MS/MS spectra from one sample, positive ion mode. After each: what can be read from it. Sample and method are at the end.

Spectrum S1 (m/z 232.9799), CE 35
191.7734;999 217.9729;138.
Reads as inorganic or metal-containing ion. Observed at 25.9 min.

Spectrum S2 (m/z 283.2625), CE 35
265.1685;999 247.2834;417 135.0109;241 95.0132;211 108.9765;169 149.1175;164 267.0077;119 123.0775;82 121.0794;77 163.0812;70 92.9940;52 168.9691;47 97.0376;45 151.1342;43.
Formula: undetermined. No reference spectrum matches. Observed at 25.5 min.

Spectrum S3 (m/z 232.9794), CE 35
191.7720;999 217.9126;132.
Reads as inorganic or metal-containing ion. This scan alone may not settle the call. Observed at 25.5 min.

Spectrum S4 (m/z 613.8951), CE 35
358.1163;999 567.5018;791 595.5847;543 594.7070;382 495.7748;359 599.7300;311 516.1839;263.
Reads as inorganic or metal-containing ion. The spectrum may be mixed. Observed at 25.9 min.

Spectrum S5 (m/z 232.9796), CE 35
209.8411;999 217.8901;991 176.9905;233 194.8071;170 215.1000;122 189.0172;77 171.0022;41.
Reads as inorganic or metal-containing ion. This scan alone may not settle the call. Observed at 26.7 min.

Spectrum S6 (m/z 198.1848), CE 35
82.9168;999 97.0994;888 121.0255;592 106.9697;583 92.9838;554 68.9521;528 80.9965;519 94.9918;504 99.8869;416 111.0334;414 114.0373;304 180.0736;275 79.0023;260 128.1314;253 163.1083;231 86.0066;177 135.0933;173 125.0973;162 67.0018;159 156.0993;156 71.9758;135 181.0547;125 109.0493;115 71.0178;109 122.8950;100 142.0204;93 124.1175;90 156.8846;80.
Tentative composition C12H24NO+. Much of the strong signal is not assigned to this ion. Observed at 26.1 min.

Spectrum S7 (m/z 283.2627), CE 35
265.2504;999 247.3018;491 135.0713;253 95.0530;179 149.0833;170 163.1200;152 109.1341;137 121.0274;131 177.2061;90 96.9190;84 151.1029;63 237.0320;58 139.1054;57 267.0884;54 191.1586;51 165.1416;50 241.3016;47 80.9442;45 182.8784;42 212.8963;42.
Tentative composition C18H35O2+. Much of the strong signal is not assigned to this ion. Observed at 26.3 min.

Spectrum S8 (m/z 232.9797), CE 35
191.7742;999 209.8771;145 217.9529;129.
Reads as inorganic or metal-containing ion. This scan alone may not settle the call. The spectrum may be mixed. Observed at 25.9 min.

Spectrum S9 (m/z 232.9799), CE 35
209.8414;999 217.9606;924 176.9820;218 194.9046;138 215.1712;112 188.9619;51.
Reads as inorganic or metal-containing ion. Observed at 26.7 min.

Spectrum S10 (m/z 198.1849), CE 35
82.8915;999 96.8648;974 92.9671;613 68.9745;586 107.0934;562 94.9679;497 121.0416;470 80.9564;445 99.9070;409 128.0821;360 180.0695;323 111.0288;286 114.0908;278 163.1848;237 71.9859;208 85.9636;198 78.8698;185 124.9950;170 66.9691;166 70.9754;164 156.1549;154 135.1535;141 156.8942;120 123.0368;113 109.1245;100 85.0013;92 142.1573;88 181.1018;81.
Tentative composition C12H24NO+. Much of the strong signal is not assigned to this ion. Observed at 26.6 min.

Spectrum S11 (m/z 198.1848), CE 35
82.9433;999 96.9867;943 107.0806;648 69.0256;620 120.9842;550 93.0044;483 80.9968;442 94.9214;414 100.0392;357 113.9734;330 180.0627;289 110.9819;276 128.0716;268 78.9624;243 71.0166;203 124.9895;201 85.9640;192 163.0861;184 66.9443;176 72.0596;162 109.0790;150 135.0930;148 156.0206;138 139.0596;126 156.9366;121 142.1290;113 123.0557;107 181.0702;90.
Tentative composition C12H24NO+. Much of the strong signal is not assigned to this ion. Observed at 25.8 min.

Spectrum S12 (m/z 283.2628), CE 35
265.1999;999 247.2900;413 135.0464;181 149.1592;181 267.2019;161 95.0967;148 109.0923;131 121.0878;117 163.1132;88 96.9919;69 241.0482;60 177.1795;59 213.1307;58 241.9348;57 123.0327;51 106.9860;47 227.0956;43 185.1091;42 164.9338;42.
Tentative composition C18H35O2+. Much of the strong signal is not assigned to this ion. Observed at 25.8 min.

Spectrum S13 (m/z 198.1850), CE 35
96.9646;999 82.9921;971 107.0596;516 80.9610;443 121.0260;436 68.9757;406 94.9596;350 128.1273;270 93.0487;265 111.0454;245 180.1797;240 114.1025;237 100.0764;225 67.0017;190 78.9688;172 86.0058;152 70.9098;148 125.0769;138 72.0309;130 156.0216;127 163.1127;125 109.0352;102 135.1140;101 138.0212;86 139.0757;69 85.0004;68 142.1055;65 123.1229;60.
Tentative composition C12H24NO+. This spectrum alone may not be enough to confirm it. Much of the strong signal is not assigned to this ion. Observed at 25.7 min.

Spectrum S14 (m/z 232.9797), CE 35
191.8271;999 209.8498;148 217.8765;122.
Reads as inorganic or metal-containing ion. This scan alone may not settle the call. Observed at 26.3 min.

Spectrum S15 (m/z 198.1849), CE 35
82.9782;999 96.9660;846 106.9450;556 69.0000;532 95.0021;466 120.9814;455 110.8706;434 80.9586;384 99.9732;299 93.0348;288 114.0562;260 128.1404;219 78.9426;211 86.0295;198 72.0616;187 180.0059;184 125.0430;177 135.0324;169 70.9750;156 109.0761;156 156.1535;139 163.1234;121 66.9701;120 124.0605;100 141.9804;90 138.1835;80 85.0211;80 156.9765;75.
Tentative composition C12H24NO+. Much of the strong signal is not assigned to this ion. Observed at 26.6 min.

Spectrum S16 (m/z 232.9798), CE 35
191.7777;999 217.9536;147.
Reads as inorganic or metal-containing ion. This scan alone may not settle the call. Observed at 26.3 min.

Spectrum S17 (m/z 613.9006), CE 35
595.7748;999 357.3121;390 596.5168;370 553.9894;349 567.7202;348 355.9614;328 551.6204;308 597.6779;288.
Reads as inorganic or metal-containing ion. The spectrum may be mixed. Observed at 26.1 min.

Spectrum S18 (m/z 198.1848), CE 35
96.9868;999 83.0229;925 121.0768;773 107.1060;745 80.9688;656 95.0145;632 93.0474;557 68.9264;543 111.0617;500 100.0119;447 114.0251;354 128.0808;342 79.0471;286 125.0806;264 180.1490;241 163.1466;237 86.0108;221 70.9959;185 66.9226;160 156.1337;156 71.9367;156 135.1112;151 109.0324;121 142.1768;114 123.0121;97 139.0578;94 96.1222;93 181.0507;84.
Precursor loses H2O + NH3 to 163.1466. Tentative composition C12H24NO+. This scan alone may not settle the call. Much of the strong signal is not assigned to this ion. Observed at 26.6 min.

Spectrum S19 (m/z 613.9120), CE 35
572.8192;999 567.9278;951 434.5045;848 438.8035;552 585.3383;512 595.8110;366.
Reads as inorganic or metal-containing ion. The spectrum may be mixed. Observed at 26.7 min.

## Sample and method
Acquired on: LTQ-FT (Thermo Fisher Scientific)
Sample: a blank or control run
Dataset: LC-MS analysis of parsley
Repository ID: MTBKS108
